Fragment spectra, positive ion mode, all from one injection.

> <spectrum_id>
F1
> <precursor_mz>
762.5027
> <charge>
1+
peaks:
(83.086 1042) C6H11+; (97.101 3806) C7H13+; (107.086 1656) C8H11+
(109.101 1149) C8H13+; (125.096 5830); (135.081 881)
(153.091 1174) C9H13O2+; (171.102 1343) C9H15O3+; (189.112 5239) C9H17O4+
(227.128 10000) C12H19O4+; (245.139 1017) C12H21O5+; (277.216 1180) C18H29O2+
(397.222 2559) C21H33O7+; (399.238 1462) C21H35O7+; (415.232 2362) C21H35O8+
(439.269 2208) C24H39O7+; (569.333 1228); (591.353 1421)
Annotation: C39H72NO13+; most likely C39H68O13 as [M+NH4]+. No structure assigned. Estimated probability 0.75. Retention 5.6 min.

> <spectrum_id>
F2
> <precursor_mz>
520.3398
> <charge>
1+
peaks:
(86.097 1370) C5H12N+; (125.000 696) C2H6O4P+; (184.073 10000) C5H15NO4P+
(520.338 1066) C26H51NO7P+ (precursor)
Annotation: Likely the lipid LPC 18:2 (C26H50NO7P, [M+H]+). Estimated probability 0.83. Retention 5.5 min.

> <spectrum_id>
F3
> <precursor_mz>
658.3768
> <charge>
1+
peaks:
(83.086 604) C6H11+; (93.070 698) C7H9+; (95.086 759) C7H11+
(97.101 2098) C7H13+; (107.086 915) C8H11+; (121.101 731)
(125.096 2886); (135.117 1885) C10H15+; (145.101 780) C11H13+
(153.091 749) C9H13O2+; (163.112 2632) C11H15O+; (189.112 2651) C9H17O4+
(227.128 10000) C12H19O4+; (245.138 577) C12H21O5+; (397.223 3352) C21H33O7+
(415.234 1746) C21H35O8+; (453.249 2961) C24H37O8+; (623.342 2452) C33H51O11+ loss of H2O + NH3
Annotation: Best ion formula, uncertain: C33H56NO12+. This scan alone may not settle the call. Estimated probability 0.71. Retention 5.6 min.

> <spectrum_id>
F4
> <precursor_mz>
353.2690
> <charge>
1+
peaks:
(79.054 2998) C6H7+; (81.070 6206) C6H9+; (93.070 5537) C7H9+
(95.086 5952) C7H11+; (105.070 2030) C8H9+; (107.086 4434) C8H11+
(109.101 3557) C8H13+; (119.086 1884) C9H11+; (121.101 4575)
(131.085 2404) C10H11+; (135.117 3877) C10H15+; (145.101 2122) C11H13+
(149.132 3062) C11H17+; (159.117 2064) C12H15+; (163.148 2314) C12H19+
(173.133 2117) C13H17+; (243.211 3992) C18H27+; (261.221 10000) C18H29O+ loss of C3H8O3
Annotation: Tentatively the lipid MG 18:3 (C21H36O4, [M+H]+). Estimated probability 0.57. Retention 5.5 min.

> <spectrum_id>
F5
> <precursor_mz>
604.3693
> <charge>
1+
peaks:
(81.070 591) C6H9+; (83.086 797) C6H11+; (97.101 3630) C7H13+
(107.085 1211) C8H11+; (109.101 2610) C8H13+; (125.096 5317)
(143.107 733) C8H15O2+; (153.091 845) C9H13O2+; (171.102 1444) C9H15O3+
(173.118 938) C9H17O3+; (189.112 5825) C9H17O4+; (227.128 10000) C12H19O4+
(381.226 1246) C21H33O6+; (397.222 2917) C21H33O7+; (399.238 5776) C21H35O7+
(415.233 2141) C21H35O8+; (551.321 1501) C30H47O9+ loss of 2 H2O + NH3; (569.332 3586) C30H49O10+ loss of H2O + NH3
Annotation: Best ion formula, uncertain: C30H54NO11+. Retention 5.5 min.

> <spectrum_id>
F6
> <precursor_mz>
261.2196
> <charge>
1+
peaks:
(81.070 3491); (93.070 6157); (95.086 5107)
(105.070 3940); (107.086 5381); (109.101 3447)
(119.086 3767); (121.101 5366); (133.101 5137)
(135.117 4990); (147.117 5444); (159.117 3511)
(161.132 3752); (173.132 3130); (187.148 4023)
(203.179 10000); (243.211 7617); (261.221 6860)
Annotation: Small ions: 173.132 C13H17+, 161.132 C12H17+, 159.117 C12H15+, 147.117 C11H15+, 135.117 C10H15+, 119.086 C9H11+, 109.101 C8H13+, 107.086 C8H11+, 105.070 C8H9+, 95.086 C7H11+, 93.070 C7H9+, 81.070 C6H9+. No formula scored well. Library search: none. Retention 5.5 min.

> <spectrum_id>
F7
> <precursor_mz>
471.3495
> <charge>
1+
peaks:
(81.070 3430) C6H9+; (93.070 2993) C7H9+; (95.086 4841) C7H11+
(105.070 2487) C8H9+; (107.085 5811) C8H11+; (109.101 4036) C8H13+
(119.085 2717) C9H11+; (121.101 4304); (137.133 2827) C10H17+
(145.101 2607) C11H13+; (155.143 4470) C10H19O+; (159.080 2404) C11H11O+
(215.143 2402) C15H19O+; (275.163 2610) C17H23O3+; (299.202 2417)
(435.327 2898) C30H43O2+ loss of 2 H2O; (453.337 9614) C30H45O3+ loss of H2O; (471.349 10000) C30H47O4+ (precursor)
Annotation: C30H47O4+; most likely C30H46O4 as [M+H]+. No structure assigned. Estimated probability 0.83. Retention 5.5 min.
Possible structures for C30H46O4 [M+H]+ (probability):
  CC(C)C(=O)CCC(C)C1CCC2(C)C3=C(C(=O)CC12C)C1(C)CCC(O)C(C)(C)C1CC3=O (11%)
  11-Keto-beta-boswellic acid, CC1CCC2(C)CCC3(C)C(=CC(=O)C4C5(C)CCC(O)C(C)(C(=O)O)C5CCC43C)C2C1C (4%)
  something else (85%)

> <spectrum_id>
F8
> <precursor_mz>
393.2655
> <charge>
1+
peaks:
(81.070 920) C6H9+; (93.070 801) C7H9+; (95.049 638) C6H7O+
(95.086 807) C7H11+; (99.044 522); (107.086 828) C8H11+
(109.065 774) C7H9O+; (109.101 547) C8H13+; (111.081 779) C7H11O+
(123.081 823); (125.097 550); (147.117 510) C11H15+
(159.117 494) C12H15+; (163.112 638) C11H15O+; (167.107 530)
(205.123 1090); (375.255 590) C24H31N4+ loss of H2O; (393.264 10000) C24H33N4O+ (precursor)
Annotation: Best ion formula, uncertain: C24H33N4O+. Estimated probability 0.51. Retention 5.5 min.

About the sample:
Instrument: Q Exactive
Run details: run type: blank
Data set: Homechem LCMS data
